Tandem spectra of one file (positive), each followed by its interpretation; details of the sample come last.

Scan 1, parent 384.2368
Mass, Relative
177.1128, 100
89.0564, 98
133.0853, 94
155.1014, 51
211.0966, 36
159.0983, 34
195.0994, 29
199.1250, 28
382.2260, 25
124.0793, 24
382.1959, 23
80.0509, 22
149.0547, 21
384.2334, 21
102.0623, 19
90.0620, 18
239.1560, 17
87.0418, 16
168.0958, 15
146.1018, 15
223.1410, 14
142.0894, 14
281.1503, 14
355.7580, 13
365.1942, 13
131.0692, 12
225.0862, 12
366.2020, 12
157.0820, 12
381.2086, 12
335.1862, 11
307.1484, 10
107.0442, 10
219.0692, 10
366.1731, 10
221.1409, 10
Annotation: Ion formula probably C20H34NO6+. Eluted at 168 s.

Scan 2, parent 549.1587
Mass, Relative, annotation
549.1580, 100, C24H30NaO13+ precursor
337.1041, 17, C18H18NaO5+
338.1057, 4, 
181.0479, 3, 
546.1506, 2, 
307.1500, 2, 
185.0810, 1, C9H13O4+
183.0594, 1, 
365.0792, 1, C15H18NaO9+
233.0842, 1, 
546.6530, 1, 
265.1374, 1, C13H22NaO4+
547.1616, 1, 
Annotation: Ion formula probably C24H30NaO13+. Another ion of the same compound would help confirm this. Eluted at 172 s.

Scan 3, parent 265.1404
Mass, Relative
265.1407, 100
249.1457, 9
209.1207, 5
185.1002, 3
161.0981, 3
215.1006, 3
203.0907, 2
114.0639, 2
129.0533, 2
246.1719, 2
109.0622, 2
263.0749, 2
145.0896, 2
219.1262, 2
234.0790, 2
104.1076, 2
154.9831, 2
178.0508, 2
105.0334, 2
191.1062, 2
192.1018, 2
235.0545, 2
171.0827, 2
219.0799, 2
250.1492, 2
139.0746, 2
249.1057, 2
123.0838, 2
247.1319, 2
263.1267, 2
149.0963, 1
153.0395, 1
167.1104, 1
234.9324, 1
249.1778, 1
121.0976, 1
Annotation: Ion formula probably C15H21O4+. This scan alone may not settle the call. Eluted at 171 s.

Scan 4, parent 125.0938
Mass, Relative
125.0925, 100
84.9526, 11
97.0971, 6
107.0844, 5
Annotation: Ion formula probably C6H14NaO+. This scan alone may not settle the call. Eluted at 169 s.

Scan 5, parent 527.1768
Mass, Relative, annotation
181.0486, 100, C9H9O4+
185.0797, 26, C9H13O4+
343.1031, 18, C15H19O9+
199.0597, 11, C9H11O5+
325.0930, 10, C15H17O8+
182.0517, 10, 
Annotation: [M+H]+ of C24H30O13; a weak lead is COc1cc(C(=O)OCC2OC(Oc3cc(OC)c(OC)c(OC)c3)C(O)C(O)C2O)cc(OC)c1O or something close to it. Likely class: Tannins. Eluted at 172 s.
Ranked candidates for C24H30O13 [M+H]+: COc1cc(C(=O)OCC2OC(Oc3cc(OC)c(OC)c(OC)c3)C(O)C(O)C2O)cc(OC)c1O 0.12; COc1cc(OC)c(OC2OC(COC(=O)c3cc(OC)c(O)c(OC)c3)C(O)C(O)C2O)c(OC)c1 (in silico) 0.04; none of these 0.84

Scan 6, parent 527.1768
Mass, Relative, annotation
181.0488, 100, C9H9O4+
185.0798, 24, C9H13O4+
343.1038, 18, C15H19O9+
182.0519, 9, 
199.0593, 9, C9H11O5+
325.0925, 7, C15H17O8+
Annotation: [M+H]+ of C24H30O13; a weak lead is COc1cc(C(=O)OCC2OC(Oc3cc(OC)c(OC)c(OC)c3)C(O)C(O)C2O)cc(OC)c1O or something close to it. Eluted at 171 s.
Ranked candidates for C24H30O13 [M+H]+: COc1cc(C(=O)OCC2OC(Oc3cc(OC)c(OC)c(OC)c3)C(O)C(O)C2O)cc(OC)c1O 0.12; COc1cc(OC)c(OC2OC(COC(=O)c3cc(OC)c(O)c(OC)c3)C(O)C(O)C2O)c(OC)c1 (in silico) 0.04; none of these 0.84

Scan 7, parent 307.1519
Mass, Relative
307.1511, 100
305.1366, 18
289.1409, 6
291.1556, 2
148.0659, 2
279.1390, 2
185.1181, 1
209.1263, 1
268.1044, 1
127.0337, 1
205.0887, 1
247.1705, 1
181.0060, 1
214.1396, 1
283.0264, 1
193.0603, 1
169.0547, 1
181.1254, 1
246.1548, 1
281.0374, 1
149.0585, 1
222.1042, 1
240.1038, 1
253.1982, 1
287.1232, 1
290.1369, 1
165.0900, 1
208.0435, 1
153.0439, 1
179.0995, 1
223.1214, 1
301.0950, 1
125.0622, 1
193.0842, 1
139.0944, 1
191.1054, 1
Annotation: Ion formula probably C15H24NaO5+. This scan alone may not settle the call. Eluted at 170 s.

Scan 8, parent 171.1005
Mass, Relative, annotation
125.0945, 100, C8H13O+ loss of CH2O2
97.0975, 72, 
83.0827, 24, 
107.0837, 13, C8H11+ loss of CH2O2 + H2O
153.0907, 10, C9H13O2+ loss of H2O
81.0652, 8, 
135.0740, 8, 
Annotation: Ion formula C9H15O3+; adduct and structure open. This scan alone may not settle the call. Eluted at 169 s.
Ranked candidates for C9H14O3 [M+H]+: 3-butyl-3-methyloxolane-2,5-dione, CCCCC1(C)CC(=O)OC1=O 0.05; 3,3,4,4-tetramethyloxane-2,6-dione, CC1(C)CC(=O)OC(=O)C1(C)C 0.04; 3-methyl-3-propyloxane-2,6-dione, CCCC1(C)CCC(=O)OC1=O 0.03; none of these 0.88

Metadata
Sample origin: Homo sapiens
MS platform: maXis
This injection: material: skin; clinical group: healthy
Title: DrugMetabolism
Tags: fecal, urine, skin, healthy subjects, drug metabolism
